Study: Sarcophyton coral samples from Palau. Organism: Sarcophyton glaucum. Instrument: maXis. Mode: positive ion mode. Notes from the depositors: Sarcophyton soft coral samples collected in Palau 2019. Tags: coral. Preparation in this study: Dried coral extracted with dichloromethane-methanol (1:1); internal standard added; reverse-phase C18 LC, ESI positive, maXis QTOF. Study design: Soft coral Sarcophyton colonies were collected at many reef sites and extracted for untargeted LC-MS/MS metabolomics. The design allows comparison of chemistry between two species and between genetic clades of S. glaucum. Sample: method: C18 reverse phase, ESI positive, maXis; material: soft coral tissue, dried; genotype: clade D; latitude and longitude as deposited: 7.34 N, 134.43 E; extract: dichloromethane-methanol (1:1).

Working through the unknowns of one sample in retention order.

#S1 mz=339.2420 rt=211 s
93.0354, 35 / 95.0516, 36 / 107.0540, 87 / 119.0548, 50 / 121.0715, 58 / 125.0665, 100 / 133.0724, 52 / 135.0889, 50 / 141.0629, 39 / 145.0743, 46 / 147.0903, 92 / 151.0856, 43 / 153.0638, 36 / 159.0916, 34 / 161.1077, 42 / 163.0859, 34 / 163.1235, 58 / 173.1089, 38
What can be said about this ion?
Small ions: 163.1235 C10H15N2+. No confident formula. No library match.

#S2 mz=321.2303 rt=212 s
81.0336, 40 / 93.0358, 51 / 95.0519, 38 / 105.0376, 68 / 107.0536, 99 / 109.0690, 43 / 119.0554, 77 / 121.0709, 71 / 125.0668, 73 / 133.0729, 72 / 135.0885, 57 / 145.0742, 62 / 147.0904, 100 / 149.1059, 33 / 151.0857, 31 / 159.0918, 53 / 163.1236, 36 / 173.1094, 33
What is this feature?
Small ions: 81.0336 C5H5O+. No confident formula. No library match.

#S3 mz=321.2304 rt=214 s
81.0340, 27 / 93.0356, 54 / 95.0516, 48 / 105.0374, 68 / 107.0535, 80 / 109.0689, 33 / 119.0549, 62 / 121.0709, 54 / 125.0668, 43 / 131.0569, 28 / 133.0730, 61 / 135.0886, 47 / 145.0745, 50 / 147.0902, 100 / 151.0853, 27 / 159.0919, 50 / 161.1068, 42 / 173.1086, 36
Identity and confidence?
Small ions: 81.0340 C5H5O+. No confident formula. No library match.

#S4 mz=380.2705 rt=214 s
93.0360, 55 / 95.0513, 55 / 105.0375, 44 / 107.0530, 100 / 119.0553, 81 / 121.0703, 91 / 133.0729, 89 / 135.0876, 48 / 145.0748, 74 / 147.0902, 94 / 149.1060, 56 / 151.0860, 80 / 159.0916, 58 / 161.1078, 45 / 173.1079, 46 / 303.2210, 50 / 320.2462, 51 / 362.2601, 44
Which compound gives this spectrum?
Losses from the precursor: H2O to 362.2601. No confident formula. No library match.

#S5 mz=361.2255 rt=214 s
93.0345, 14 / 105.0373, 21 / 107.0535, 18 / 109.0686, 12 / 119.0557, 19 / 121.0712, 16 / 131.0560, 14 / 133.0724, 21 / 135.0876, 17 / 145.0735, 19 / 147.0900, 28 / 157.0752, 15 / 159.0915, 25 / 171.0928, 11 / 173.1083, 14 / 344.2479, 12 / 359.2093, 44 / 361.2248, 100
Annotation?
No confident formula. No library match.

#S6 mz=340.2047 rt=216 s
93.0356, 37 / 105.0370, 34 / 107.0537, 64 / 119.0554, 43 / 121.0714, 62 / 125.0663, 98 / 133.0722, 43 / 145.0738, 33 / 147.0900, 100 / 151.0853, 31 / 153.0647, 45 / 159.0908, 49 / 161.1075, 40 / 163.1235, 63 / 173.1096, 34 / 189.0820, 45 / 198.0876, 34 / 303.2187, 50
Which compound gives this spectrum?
Small ions: 163.1235 C10H15N2+. No confident formula. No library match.

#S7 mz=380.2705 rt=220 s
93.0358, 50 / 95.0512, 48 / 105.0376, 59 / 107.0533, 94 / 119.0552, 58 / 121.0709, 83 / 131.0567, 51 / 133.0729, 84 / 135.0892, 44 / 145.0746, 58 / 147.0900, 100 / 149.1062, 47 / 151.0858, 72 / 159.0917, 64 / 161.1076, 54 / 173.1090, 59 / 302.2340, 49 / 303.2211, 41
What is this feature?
No confident formula. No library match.

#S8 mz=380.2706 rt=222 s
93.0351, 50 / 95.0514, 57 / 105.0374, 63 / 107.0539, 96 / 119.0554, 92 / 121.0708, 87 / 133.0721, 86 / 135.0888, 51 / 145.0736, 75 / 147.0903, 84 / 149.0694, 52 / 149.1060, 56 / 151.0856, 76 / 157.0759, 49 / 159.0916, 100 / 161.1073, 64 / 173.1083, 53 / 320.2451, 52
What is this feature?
Small ions: 157.0759 C10H9N2+. No confident formula. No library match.

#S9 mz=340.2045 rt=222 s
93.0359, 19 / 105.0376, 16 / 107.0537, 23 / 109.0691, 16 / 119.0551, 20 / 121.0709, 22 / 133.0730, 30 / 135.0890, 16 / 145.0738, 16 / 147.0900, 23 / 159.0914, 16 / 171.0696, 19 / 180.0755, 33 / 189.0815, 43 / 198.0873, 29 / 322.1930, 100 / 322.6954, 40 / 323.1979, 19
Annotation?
Losses from the precursor: H2O to 322.1930. No confident formula. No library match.

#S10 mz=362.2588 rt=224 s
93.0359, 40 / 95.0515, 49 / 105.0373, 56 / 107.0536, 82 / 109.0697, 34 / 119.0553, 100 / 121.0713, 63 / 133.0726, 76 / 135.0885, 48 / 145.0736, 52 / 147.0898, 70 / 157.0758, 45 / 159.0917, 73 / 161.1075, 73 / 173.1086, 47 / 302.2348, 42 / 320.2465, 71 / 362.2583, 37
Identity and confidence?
Losses from the precursor: C2H2O to 320.2465. Small ions: 157.0758 C10H9N2+. No confident formula. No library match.

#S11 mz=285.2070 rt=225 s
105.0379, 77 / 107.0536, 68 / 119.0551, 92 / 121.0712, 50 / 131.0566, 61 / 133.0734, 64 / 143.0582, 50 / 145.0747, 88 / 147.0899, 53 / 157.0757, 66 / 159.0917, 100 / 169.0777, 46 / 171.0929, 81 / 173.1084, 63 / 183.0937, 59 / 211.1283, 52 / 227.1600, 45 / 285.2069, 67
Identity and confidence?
Small ions: 157.0757 C10H9N2+. No confident formula. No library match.

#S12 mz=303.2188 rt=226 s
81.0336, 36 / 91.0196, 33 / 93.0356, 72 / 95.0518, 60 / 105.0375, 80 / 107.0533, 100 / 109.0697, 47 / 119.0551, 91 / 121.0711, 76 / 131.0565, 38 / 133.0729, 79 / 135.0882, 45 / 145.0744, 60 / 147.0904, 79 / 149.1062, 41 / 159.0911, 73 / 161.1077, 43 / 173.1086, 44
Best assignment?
Small ions: 81.0336 C5H5O+. No confident formula. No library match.

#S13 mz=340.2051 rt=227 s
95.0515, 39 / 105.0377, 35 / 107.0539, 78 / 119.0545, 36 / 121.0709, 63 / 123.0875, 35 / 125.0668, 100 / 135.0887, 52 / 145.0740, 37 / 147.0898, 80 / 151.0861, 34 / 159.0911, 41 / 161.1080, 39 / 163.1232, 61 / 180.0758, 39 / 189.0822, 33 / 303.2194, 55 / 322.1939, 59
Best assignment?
Losses from the precursor: H2O to 322.1939. Small ions: 163.1232 C10H15N2+. No confident formula. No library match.

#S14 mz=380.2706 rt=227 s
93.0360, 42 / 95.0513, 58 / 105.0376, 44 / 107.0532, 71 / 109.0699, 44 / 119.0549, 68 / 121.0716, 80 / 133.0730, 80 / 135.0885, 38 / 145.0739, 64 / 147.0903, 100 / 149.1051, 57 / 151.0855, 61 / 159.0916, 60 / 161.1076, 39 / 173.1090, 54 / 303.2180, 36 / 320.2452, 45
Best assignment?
No confident formula. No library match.

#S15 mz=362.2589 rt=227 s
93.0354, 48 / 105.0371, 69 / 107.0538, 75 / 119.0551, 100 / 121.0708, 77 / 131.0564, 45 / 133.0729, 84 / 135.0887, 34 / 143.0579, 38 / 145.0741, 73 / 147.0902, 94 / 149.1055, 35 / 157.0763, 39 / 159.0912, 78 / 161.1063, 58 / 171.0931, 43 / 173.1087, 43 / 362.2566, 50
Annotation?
Small ions: 157.0763 C10H9N2+. No confident formula. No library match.

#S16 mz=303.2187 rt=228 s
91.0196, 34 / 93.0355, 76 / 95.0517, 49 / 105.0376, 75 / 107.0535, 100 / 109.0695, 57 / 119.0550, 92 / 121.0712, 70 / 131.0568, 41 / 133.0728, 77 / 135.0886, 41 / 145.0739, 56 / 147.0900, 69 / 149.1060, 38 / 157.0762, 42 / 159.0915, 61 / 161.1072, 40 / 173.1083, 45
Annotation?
Small ions: 157.0762 C10H9N2+. No confident formula. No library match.

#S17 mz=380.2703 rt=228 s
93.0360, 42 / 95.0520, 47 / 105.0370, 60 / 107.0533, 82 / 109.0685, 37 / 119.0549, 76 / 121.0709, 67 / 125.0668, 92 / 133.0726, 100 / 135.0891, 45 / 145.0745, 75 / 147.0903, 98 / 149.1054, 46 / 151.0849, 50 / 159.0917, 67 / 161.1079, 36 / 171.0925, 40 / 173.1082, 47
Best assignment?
No confident formula. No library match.

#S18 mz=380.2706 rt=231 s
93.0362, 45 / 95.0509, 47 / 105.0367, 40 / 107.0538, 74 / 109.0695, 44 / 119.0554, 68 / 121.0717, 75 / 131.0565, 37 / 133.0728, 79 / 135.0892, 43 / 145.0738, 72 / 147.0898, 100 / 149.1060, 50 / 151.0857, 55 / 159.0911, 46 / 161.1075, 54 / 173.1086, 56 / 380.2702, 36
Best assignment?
No confident formula. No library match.

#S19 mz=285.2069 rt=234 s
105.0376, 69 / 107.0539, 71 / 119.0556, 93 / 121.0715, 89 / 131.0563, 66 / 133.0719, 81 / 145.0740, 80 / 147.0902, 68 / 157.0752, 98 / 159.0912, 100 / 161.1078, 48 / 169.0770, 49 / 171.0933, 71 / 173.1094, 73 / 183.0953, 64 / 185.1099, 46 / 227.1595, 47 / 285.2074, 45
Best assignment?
No confident formula. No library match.

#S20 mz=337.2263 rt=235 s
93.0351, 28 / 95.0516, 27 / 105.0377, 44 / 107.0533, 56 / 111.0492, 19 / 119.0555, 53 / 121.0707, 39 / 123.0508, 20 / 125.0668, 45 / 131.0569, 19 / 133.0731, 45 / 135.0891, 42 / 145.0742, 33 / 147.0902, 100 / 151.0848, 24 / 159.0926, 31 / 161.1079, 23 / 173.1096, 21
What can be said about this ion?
No confident formula. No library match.

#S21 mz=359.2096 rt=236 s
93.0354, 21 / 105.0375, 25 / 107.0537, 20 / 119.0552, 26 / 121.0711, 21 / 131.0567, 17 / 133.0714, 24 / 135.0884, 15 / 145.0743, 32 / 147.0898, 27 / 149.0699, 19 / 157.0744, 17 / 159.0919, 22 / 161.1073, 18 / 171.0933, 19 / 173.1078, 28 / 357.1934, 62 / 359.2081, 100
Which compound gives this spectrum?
No confident formula. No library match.

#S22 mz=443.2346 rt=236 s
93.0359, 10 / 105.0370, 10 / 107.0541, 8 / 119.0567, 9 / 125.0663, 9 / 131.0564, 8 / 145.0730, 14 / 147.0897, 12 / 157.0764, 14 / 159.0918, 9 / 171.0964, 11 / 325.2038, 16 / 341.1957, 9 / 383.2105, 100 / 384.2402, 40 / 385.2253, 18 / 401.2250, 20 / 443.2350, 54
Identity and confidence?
Small ions: 157.0764 C10H9N2+. No confident formula. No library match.

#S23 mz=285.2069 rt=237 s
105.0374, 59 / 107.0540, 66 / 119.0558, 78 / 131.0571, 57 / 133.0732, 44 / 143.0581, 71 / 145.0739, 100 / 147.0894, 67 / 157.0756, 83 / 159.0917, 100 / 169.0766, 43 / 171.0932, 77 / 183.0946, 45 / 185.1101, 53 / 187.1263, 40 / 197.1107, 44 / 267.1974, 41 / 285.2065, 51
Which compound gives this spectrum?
Small ions: 169.0766 C11H9N2+, 157.0756 C10H9N2+. No confident formula. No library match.

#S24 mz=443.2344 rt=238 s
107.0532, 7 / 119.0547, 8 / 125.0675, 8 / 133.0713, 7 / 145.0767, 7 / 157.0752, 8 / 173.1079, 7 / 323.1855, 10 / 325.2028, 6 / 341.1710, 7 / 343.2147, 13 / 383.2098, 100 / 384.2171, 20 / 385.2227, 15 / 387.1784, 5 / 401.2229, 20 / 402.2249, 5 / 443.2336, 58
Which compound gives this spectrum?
Losses from the precursor: C2H2O to 401.2229. No confident formula. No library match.

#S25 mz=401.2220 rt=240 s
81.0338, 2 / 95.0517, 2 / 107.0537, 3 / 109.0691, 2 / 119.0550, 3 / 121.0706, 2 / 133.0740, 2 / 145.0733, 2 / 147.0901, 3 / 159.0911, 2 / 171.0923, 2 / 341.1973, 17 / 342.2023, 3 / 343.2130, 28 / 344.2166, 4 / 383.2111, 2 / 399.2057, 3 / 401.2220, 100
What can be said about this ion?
Small ions: 171.0923 C11H11N2+, 81.0338 C5H5O+. No confident formula. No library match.
